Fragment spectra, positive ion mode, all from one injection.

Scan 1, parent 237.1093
**abundant (> 20 %)** 123.042 [C5H8NaO2+]	179.068 [C8H12NaO3+ loss of C3H6O]	237.109 [C11H18NaO4+ (precursor)]
**less abundant (5–20 %)** 60.001	71.002	91.865	109.101 [C8H13+]	137.096 [C9H13O+]	174.993	177.089 [C9H14NaO2+ loss of C2H4O2]
Call: Likely formula C11H18O4 ([M+Na]+, ion C11H18NaO4+). Confidence 0.81. RT = 532 s

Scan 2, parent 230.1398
**abundant (> 20 %)** 230.140 [C12H16N5+ (precursor)]
**less abundant (5–20 %)** 124.087 [C6H10N3+]	148.087 [C8H10N3+ loss of C4H6N2]
**low abundance (≤ 5 %)** 52.032	107.060 [C6H7N2+]	189.013	204.795
Call: Tentative composition C12H16N5+. Confidence 0.51. RT = 512 s

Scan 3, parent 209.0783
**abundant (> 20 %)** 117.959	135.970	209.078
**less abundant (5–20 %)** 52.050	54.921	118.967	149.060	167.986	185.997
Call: Tentative composition C9H14NaO4+. May be an in-source fragment. Some main peaks are unassigned, so the spectrum may be mixed. RT = 485 s

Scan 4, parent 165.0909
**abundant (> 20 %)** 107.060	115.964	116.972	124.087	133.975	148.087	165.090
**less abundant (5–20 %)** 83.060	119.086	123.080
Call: Likely formula C10H12O2 ([M+H]+, ion C10H13O2+). Some main peaks are unassigned, so the spectrum may be mixed. RT = 482 s

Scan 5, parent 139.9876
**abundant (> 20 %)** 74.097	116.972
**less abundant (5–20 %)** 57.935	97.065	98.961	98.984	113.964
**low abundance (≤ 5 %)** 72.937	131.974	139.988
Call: Reads as inorganic or metal-containing ion. Confidence 0.80. RT = 537 s

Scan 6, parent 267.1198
**abundant (> 20 %)** 209.078 [C9H14NaO4+ loss of C3H6O]	267.120 [C12H20NaO5+ (precursor)]
**less abundant (5–20 %)** 67.017 [C4H3O+]	85.047	123.041 [C5H8NaO2+]	179.068 [C8H12NaO3+ loss of C4H8O2]	179.105 [C9H16NaO2+ loss of C3H4O3]	193.083 [C9H14NaO3+ loss of C3H6O2]	248.298
Call: Likely formula C12H20O5 ([M+Na]+, ion C12H20NaO5+). Confidence 0.86. RT = 540 s

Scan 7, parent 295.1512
**abundant (> 20 %)** 90.977	123.042 [C5H8NaO2+]	179.067 [C8H12NaO3+]	195.099 [C9H16NaO3+]	237.109 [C11H18NaO4+ loss of C3H6O]	295.151 [C14H24NaO5+ (precursor)]
**less abundant (5–20 %)** 137.057 [C6H10NaO2+]	158.964	181.083 [C8H14NaO3+]	221.113
Call: Tentative composition C14H24NaO5+. Confidence 0.58. RT = 512 s

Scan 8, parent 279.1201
**abundant (> 20 %)** 221.115 [C11H18NaO3+ loss of C2H2O2]	279.120 [C13H20NaO5+ (precursor)]
**less abundant (5–20 %)** 75.969	130.107	149.024 [C8H5O3+]	191.104 [C10H16NaO2+ loss of C3H4O3]
Call: Tentative composition C13H20NaO5+. This scan alone may not settle the call. Confidence 0.70. RT = 537 s

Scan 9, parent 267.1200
**abundant (> 20 %)** 209.079 [C9H14NaO4+ loss of C3H6O]	267.120 [C12H20NaO5+ (precursor)]
**less abundant (5–20 %)** 109.101 [C8H13+]	123.041 [C5H8NaO2+]	129.014	146.851
Call: Tentative composition C12H20NaO5+. Confidence 0.84. RT = 479 s

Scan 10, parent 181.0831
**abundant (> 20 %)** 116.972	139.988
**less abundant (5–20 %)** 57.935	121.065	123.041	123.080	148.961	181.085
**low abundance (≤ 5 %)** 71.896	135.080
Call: Tentative composition C8H14NaO3+. May be an in-source fragment. Some main peaks are unassigned, so the spectrum may be mixed. RT = 533 s

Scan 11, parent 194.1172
**abundant (> 20 %)** 135.044 [C8H7O2+ loss of C3H9N]	194.117 [C11H16NO2+ (precursor)]
**less abundant (5–20 %)** 58.066 [C3H8N+]
**low abundance (≤ 5 %)** 59.074	69.955	135.080	136.047	151.112	152.119	153.091
Call: Tentatively (4-carboxyphenyl)methyl-trimethylazanium, C[N+](C)(C)Cc1ccc(C(=O)O)cc1 (C11H16NO2, [M]+). Confidence 0.56. RT = 496 s.
Structure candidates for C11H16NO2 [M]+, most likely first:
56% (4-carboxyphenyl)methyl-trimethylazanium, C[N+](C)(C)Cc1ccc(C(=O)O)cc1
6% (3-carboxyphenyl)methyl-trimethylazanium, C[N+](C)(C)Cc1cccc(C(=O)O)c1
38% other

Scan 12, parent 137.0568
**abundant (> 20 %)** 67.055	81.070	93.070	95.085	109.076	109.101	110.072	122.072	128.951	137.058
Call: Tentative composition C6H10NaO2+. May be an in-source fragment. RT = 528 s

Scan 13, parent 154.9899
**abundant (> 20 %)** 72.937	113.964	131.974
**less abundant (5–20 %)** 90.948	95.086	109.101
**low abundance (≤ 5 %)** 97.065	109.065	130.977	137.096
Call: Reads as inorganic or metal-containing ion. Confidence 0.80. RT = 499 s

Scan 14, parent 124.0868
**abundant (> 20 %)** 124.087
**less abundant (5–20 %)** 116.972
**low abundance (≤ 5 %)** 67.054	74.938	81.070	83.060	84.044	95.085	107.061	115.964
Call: Ion formula C6H10N3+; adduct and structure open. RT = 495 s

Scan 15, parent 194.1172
**abundant (> 20 %)** 135.044 [C8H7O2+ loss of C3H9N]	194.117 [C11H16NO2+ (precursor)]
**less abundant (5–20 %)** 58.065 [C3H8N+]
**low abundance (≤ 5 %)** 58.997	95.049 [C6H7O+ loss of C5H9NO]	107.049 [C7H7O+ loss of C4H9NO]	121.102 [C9H13+ loss of C2H3NO2]	135.080 [C9H11O+ loss of C2H5NO]	137.096 [C9H13O+ loss of C2H3NO]	166.058
Call: Tentatively (4-carboxyphenyl)methyl-trimethylazanium, C[N+](C)(C)Cc1ccc(C(=O)O)cc1 (C11H16NO2, [M]+). Confidence 0.56. RT = 526 s.
Structure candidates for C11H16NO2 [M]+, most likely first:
56% (4-carboxyphenyl)methyl-trimethylazanium, C[N+](C)(C)Cc1ccc(C(=O)O)cc1
6% (3-carboxyphenyl)methyl-trimethylazanium, C[N+](C)(C)Cc1cccc(C(=O)O)c1
38% other

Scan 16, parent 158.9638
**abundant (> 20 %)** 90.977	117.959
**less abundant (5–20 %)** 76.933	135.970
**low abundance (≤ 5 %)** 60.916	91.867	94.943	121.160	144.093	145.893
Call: Reads as inorganic or metal-containing ion. Confidence 0.80. RT = 474 s

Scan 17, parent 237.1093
**abundant (> 20 %)** 123.042 [C5H8NaO2+]	179.068 [C8H12NaO3+ loss of C3H6O]	237.109 [C11H18NaO4+ (precursor)]
**less abundant (5–20 %)** 52.063	59.952	87.081 [C5H11O+]	95.085 [C7H11+]	103.039 [C4H7O3+]
Call: Tentative composition C11H18NaO4+. Confidence 0.81. RT = 502 s

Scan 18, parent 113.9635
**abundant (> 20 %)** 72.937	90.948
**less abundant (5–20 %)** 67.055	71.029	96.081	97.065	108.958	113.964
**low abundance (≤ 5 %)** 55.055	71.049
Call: Reads as iron adduct ion (FeC2H4NO+). Confidence 0.97. RT = 488 s

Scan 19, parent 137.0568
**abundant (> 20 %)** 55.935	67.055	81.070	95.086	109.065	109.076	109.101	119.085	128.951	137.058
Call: Tentative composition C6H10NaO2+. May be an in-source fragment. RT = 498 s

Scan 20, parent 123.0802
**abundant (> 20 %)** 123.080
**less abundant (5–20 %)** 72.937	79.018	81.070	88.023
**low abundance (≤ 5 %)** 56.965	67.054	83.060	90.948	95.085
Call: Likely formula C8H10O ([M+H]+, ion C8H11O+). RT = 501 s

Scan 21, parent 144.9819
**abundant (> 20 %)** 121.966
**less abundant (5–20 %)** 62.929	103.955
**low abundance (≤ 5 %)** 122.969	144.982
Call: Reads as inorganic or metal-containing ion. Confidence 0.80. RT = 521 s

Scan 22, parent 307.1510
**abundant (> 20 %)** 249.109 [C12H18NaO4+ loss of C3H6O]	307.151 [C15H24NaO5+ (precursor)]
**less abundant (5–20 %)** 109.063 [C5H10NaO+]	123.042 [C5H8NaO2+]	191.066	193.083 [C9H14NaO3+]	196.993	202.103	219.135 [C12H20NaO2+ loss of C3H4O3]	249.182
Call: Likely formula C15H24O5 ([M+Na]+, ion C15H24NaO5+). Confidence 0.90. RT = 526 s

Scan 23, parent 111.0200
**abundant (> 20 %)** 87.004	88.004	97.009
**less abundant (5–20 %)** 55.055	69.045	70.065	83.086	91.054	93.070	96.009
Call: No annotation. RT = 524 s

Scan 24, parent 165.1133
**abundant (> 20 %)** 83.061 [C4H7N2+ loss of C4H6N2]	107.060 [C6H7N2+ loss of C2H6N2]	115.964	116.972	123.081	124.087 [C6H10N3+ loss of C2H3N]	133.974	148.087 [C8H10N3+ loss of NH3]	165.114 [C8H13N4+ (precursor)]
**less abundant (5–20 %)** 109.101
Call: Tentative composition C8H13N4+. Confidence 0.88. RT = 511 s

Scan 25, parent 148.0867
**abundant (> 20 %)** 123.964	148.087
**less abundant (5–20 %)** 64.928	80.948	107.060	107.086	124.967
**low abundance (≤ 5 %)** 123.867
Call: Tentative composition C8H10N3+. RT = 539 s

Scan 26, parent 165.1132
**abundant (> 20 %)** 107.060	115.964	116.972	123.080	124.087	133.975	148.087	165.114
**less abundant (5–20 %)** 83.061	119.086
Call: Tentative composition C8H13N4+. RT = 481 s

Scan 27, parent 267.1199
**abundant (> 20 %)** 209.078 [C9H14NaO4+ loss of C3H6O]	267.120 [C12H20NaO5+ (precursor)]
**less abundant (5–20 %)** 123.041 [C5H8NaO2+]	123.080 [C8H11O+]	137.058 [C6H10NaO2+]	138.153	179.067 [C8H12NaO3+ loss of C4H8O2]	179.104 [C9H16NaO2+ loss of C3H4O3]	193.082 [C9H14NaO3+ loss of C3H6O2]	195.991
Call: Likely formula C12H20O5 ([M+Na]+, ion C12H20NaO5+). Confidence 0.83. RT = 510 s

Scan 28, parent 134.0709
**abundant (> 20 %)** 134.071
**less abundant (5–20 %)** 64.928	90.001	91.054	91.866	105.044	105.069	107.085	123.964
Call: Tentative composition C7H8N3+. This scan alone may not settle the call. RT = 531 s

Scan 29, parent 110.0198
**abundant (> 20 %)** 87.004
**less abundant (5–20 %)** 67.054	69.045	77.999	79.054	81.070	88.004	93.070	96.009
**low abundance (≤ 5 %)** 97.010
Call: No confident match or formula. RT = 529 s

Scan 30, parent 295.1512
**abundant (> 20 %)** 90.977	123.041 [C5H8NaO2+]	179.068 [C8H12NaO3+]	195.099 [C9H16NaO3+]	237.109 [C11H18NaO4+ loss of C3H6O]	295.151 [C14H24NaO5+ (precursor)]
**less abundant (5–20 %)** 137.057 [C6H10NaO2+]	158.963	181.083 [C8H14NaO3+]	221.116
Call: Tentative composition C14H24NaO5+. Confidence 0.58. RT = 482 s

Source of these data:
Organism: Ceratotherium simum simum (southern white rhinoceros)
Mass spectrometer: Q Exactive
Study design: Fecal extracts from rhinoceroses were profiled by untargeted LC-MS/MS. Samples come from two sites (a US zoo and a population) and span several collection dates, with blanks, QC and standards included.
Sample: extract: methanol-water (1:1); sex: female; material: feces; health: healthy; latitude and longitude as deposited: 32.88 N, 117.23 W; method: C18 reverse phase, positive ESI, Q Exactive; setting: zoo
Dataset: SD Zoo - Rhino fecal samples 2019
MassIVE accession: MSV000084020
